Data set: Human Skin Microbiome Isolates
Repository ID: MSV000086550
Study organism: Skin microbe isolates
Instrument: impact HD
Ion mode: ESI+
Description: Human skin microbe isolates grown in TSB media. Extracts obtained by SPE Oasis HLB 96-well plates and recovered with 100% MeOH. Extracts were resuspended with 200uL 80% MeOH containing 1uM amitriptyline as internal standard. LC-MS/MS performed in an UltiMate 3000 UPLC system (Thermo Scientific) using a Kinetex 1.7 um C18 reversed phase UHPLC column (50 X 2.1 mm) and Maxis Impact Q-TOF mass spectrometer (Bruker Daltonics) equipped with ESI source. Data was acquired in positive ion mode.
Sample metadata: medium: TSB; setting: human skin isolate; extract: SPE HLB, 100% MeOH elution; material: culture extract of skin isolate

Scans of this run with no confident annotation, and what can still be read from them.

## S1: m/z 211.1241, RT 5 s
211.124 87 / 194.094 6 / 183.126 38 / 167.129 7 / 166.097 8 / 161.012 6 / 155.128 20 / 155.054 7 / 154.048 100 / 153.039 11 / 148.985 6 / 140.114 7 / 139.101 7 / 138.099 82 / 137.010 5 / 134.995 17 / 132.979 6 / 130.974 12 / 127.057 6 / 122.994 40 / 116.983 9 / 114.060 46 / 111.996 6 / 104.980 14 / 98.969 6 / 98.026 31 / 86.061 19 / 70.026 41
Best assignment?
No formula scored well. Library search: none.

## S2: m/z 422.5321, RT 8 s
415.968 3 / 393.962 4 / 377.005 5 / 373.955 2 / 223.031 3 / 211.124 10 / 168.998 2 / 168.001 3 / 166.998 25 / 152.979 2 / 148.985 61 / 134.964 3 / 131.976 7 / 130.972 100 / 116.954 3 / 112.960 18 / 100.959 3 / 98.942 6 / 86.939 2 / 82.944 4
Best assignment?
Reads as inorganic or metal-containing ion.

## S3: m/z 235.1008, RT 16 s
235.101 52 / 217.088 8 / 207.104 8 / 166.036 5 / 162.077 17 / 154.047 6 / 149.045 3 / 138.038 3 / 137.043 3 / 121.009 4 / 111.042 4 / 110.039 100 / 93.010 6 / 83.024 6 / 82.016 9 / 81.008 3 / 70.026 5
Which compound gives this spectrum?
No formula scored well. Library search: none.

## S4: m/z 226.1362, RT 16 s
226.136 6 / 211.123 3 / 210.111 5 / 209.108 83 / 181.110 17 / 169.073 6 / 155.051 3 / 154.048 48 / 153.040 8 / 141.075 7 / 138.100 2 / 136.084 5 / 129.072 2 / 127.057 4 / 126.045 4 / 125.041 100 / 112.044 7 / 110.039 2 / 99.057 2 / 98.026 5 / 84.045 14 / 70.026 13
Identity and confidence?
C14H16N3+; most likely C14H15N3 as [M+H]+. No structure assigned. Much of the strong signal is not assigned to this ion.

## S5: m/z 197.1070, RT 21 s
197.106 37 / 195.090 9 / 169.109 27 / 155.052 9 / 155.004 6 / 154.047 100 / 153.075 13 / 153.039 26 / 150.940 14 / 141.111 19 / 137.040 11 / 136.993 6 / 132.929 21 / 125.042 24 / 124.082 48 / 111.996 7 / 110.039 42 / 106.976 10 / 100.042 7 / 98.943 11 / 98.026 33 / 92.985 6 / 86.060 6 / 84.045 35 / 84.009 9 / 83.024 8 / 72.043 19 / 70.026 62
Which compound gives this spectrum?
No formula scored well. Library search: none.

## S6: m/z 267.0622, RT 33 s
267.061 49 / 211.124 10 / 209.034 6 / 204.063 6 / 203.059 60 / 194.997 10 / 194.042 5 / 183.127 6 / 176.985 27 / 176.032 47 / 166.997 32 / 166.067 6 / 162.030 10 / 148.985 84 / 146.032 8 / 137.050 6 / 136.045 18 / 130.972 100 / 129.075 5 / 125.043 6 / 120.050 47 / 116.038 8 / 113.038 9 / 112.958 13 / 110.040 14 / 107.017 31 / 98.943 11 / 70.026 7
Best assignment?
Fragments with one fitting formula: 113.038 C9H5+. No formula scored well. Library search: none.

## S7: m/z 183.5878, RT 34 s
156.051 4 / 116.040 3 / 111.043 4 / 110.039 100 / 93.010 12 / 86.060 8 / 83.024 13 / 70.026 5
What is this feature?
No formula scored well. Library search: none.

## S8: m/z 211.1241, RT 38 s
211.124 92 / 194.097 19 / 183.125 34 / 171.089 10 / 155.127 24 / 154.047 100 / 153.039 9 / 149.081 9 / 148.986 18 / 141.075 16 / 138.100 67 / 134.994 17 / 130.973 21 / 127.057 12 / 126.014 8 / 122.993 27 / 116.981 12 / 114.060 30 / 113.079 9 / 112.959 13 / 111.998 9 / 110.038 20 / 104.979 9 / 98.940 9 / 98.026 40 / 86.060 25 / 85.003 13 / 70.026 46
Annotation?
Neutral losses: NH3 to 194.097. No formula scored well. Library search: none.

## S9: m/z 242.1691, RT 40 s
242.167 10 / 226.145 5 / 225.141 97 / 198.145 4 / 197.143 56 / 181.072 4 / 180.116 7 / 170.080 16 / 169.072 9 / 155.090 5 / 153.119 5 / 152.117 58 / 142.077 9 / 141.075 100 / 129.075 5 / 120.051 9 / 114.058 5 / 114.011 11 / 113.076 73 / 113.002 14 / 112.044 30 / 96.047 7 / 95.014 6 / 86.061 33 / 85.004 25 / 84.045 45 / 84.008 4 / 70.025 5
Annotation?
No formula scored well. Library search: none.

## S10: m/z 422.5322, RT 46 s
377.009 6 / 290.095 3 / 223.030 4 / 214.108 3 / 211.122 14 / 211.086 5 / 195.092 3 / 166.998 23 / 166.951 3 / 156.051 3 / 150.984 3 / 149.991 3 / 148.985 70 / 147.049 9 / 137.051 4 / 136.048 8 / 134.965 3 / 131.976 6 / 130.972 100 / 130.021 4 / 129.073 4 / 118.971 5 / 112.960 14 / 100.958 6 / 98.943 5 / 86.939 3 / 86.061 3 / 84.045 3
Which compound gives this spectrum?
Reads as inorganic or metal-containing ion.

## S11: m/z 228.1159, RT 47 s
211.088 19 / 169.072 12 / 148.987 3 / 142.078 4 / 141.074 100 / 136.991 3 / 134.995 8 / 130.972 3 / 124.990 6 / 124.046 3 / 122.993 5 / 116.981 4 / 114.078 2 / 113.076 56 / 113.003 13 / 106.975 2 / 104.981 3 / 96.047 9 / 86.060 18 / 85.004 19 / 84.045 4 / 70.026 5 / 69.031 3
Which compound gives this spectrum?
Fragments with one fitting formula: 86.060 C4H8NO+. No formula scored well. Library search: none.

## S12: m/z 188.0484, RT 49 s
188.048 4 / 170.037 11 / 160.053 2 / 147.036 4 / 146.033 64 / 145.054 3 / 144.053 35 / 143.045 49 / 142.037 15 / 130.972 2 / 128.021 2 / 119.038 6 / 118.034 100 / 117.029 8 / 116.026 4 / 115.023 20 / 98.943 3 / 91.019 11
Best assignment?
Neutral losses: H2O to 170.037. No formula scored well. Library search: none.

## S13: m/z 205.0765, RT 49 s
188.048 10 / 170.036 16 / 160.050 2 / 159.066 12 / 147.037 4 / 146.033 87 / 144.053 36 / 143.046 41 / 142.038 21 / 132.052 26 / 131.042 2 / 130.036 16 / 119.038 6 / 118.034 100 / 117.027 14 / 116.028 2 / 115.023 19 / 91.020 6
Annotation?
No formula scored well. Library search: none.

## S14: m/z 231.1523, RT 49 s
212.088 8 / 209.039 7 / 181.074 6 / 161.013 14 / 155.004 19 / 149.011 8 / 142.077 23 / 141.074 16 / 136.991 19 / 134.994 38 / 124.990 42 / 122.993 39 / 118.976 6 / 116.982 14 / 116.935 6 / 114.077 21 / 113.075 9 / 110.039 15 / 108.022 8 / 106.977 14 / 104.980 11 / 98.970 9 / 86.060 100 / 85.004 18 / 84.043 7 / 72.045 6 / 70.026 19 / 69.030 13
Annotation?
Fragments with one fitting formula: 86.060 C4H8NO+, 72.045 C3H6NO+. No formula scored well. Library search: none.

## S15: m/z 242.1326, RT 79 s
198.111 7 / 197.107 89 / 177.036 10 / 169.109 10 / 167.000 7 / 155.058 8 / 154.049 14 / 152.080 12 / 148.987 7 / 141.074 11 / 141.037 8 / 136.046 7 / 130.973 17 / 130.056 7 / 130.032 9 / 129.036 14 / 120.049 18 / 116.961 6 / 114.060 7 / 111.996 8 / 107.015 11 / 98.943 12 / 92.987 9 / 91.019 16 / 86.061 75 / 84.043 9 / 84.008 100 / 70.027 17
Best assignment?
No formula scored well. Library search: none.

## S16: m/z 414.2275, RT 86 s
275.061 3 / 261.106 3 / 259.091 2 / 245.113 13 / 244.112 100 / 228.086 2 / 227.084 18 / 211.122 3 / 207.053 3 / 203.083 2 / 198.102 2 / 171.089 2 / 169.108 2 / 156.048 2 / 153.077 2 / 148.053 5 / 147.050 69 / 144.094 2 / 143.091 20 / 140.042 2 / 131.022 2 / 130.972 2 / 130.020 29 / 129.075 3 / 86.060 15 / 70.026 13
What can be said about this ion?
Likely magnesium adduct ion: MgC18H36N3O4S+.

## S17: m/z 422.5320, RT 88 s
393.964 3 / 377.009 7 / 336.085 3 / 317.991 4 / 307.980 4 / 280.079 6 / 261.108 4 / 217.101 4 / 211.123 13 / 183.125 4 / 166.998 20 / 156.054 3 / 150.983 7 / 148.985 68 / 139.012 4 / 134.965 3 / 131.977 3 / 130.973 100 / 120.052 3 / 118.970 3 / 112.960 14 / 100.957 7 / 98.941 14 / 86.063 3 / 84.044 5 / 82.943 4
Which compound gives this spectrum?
Reads as inorganic or metal-containing ion.

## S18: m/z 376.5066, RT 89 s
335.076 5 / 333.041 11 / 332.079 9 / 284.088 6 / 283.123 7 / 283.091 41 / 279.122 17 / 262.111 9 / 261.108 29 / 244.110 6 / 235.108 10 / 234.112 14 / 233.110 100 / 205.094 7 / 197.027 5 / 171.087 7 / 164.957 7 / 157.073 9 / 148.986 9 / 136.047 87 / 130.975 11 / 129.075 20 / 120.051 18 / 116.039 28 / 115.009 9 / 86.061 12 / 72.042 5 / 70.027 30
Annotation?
Reads as inorganic or metal-containing ion. A better scan would help confirm this.

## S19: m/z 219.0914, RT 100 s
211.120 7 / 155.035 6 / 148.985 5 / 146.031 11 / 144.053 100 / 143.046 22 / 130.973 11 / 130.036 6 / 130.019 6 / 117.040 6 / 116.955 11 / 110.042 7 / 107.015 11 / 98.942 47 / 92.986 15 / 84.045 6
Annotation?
Reads as inorganic or metal-containing ion. A better scan would help confirm this.
